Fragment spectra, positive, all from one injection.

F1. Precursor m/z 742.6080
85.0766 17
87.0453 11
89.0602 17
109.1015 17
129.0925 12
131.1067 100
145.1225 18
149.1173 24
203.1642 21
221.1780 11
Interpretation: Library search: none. Formula: undetermined. By mass alone: 149.1173 C7H17O3+, 145.1225 C8H17O2+, 131.1067 C7H15O2+, 109.1015 C8H13+, 89.0602 C4H9O2+, 85.0766 C4H9N2+. It comes off at 6.1 min.

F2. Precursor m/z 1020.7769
99.0809 5 C6H11O+
101.0965 11 C6H13O+
115.0756 5 C6H11O2+
115.1120 62 C7H15O+
117.0912 44 C6H13O2+
173.1535 100 C10H21O2+
174.1570 10
175.1327 9 C9H19O3+
231.1952 11 C13H27O3+
447.3468 9 C28H47O4+
Interpretation: Tentative composition C52H110NO17+. It comes off at 6.1 min.
Ranked candidates for C52H106O17 [M+NH4]+: CCCCOCC(C)OCC(C)OCC(C)OCC(C)OCC(C)OCC(C)OCC(C)OCC(C)OCC(C)OCC(C)OCC(C)OCC(C)OCC(C)OCC(C)OCC(C)OCC(C)O (0.48); not listed (0.52)

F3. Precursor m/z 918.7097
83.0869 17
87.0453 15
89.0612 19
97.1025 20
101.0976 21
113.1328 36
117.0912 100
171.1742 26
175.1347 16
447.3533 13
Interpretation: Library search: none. Formula: undetermined. By mass alone: 171.1742 C11H23O+, 117.0912 C6H13O2+, 113.1328 C8H17+. It comes off at 6.1 min.

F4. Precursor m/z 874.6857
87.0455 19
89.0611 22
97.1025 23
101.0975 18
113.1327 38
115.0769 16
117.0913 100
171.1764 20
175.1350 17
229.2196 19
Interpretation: Tentative composition C45H96NO14+. This scan alone may not settle the call. It comes off at 6.1 min.

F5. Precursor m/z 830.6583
87.0455 14
97.1018 26 C7H13+
101.0965 24 C6H13O+
113.1329 41 C8H17+
115.0769 18
117.0912 100 C6H13O2+
171.1743 27 C11H23O+
175.1353 14 C12H17N+•
229.2196 18
447.3488 17 C31H45NO+•
Interpretation: Ion C43H92NO13+, likely [M+NH4]+ of C43H88O13; structure open. It comes off at 6.2 min.

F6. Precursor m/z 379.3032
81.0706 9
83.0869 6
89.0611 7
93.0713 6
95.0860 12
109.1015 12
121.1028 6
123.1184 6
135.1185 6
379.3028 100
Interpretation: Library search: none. Formula: undetermined. By mass alone: 109.1015 C8H13+, 95.0860 C7H11+. It comes off at 6.2 min.

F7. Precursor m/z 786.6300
83.0861 11 C6H11+
97.1016 20 C7H13+
101.0965 18 C6H13O+
113.1327 39 C8H17+
117.0912 100 C6H13O2+
171.1741 19 C11H23O+
175.1327 15 C9H19O3+
229.2158 21 C14H29O2+
233.1744 12 C12H25O4+
447.3467 14
Interpretation: Ion C41H88NO12+, likely [M+NH4]+ of C41H84O12; structure open. It comes off at 6.2 min.
Ranked candidates for C41H84O12 [M+NH4]+: CCCCCCCCOCC(C)OCC(C)OCC(C)OCC(C)OCC(C)OCC(C)OCC(C)OCC(C)OCC(C)OCC(C)OCC(C)O (in silico) (0.12); not listed (0.88)

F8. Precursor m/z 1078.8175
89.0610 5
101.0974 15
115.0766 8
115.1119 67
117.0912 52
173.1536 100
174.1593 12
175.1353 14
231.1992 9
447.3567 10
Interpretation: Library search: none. Formula: undetermined. By mass alone: 173.1536 C10H21O2+, 117.0912 C6H13O2+, 115.1119 C7H15O+. It comes off at 6.2 min.

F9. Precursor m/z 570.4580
81.0710 6
85.0774 12
85.1017 23 C6H13+
89.0601 100 C4H9O2+
112.0882 6
117.0927 15
133.0859 60
177.1122 29 C8H17O4+
371.2307 6
553.4360 5
Interpretation: Ion C29H64NO9+, likely [M+NH4]+ of C29H60O9; structure open. Class: Organooxygen compounds. This scan alone may not settle the call. It comes off at 6.2 min.
Ranked candidates for C29H60O9 [M+NH4]+: CCCCCCCCCCCC(C)OCCOCCOCCOCCOCCOCCOCCOCCO (0.23); CCCCCCCCCCCCCOCCOCCOCCOCCOCCOCCOCCOCCO (0.13); CCCCCCCCCCC(CC)OCCOCCOCCOCCOCCOCCOCCOCCO (in silico) (0.03); CCCCCCC(CCCCCC)OCCOCCOCCOCCOCCOCCOCCOCCO (in silico) (0.03); not listed (0.58)

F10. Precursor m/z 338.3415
81.0704 26 C6H9+
83.0861 55 C6H11+
95.0860 39 C7H11+
97.1016 51 C7H13+
109.1014 29 C8H13+
111.1171 23 C8H15+
135.1169 31 C10H15+
303.3042 29 C22H39+
321.3208 32
338.3416 100 precursor
Interpretation: Ion C22H44NO+, likely [M+H]+ of C22H43NO; structure open. Class: Fatty Acyls. It comes off at 6.2 min.

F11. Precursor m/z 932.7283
83.0870 19
89.0608 9
97.1024 26
101.0975 23
113.1327 40 C8H17+
115.0765 9
117.0913 100 C6H13O2+
171.1765 26
229.2199 22
447.3535 15
Interpretation: Tentative composition C48H102NO15+. This scan alone may not settle the call. It comes off at 6.2 min.

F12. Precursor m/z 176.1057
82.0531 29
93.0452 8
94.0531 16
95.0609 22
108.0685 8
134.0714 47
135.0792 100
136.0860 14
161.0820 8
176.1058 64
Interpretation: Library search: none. Formula: undetermined. By mass alone: 161.0820 C8H9N4+, 134.0714 C7H8N3+. It comes off at 6.3 min.

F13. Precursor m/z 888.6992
83.0867 13
97.1028 23
101.0976 17
111.1178 10 C8H15+
113.1329 40 C8H17+
115.0768 18
117.0912 100 C6H13O2+
171.1765 25
229.2197 23
447.3549 22
Interpretation: Tentative composition C46H98NO14+. This scan alone may not settle the call. It comes off at 6.3 min.

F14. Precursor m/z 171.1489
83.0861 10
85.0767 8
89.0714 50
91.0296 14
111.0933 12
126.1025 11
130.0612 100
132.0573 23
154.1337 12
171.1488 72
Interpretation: Tentative composition C9H19N2O+. This spectrum alone may not be enough to confirm it. It comes off at 6.3 min.

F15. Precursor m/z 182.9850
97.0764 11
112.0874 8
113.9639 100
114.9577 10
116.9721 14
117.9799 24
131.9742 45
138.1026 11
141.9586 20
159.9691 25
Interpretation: Likely inorganic or metal-containing ion. It comes off at 6.4 min.

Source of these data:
Listed for the study as a whole: Homo sapiens, environmental samples
MS platform: Orbitrap (Q-Exactive)
Preparation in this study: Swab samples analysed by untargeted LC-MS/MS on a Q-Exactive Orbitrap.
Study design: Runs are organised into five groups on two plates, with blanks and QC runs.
Material: swab
Accession: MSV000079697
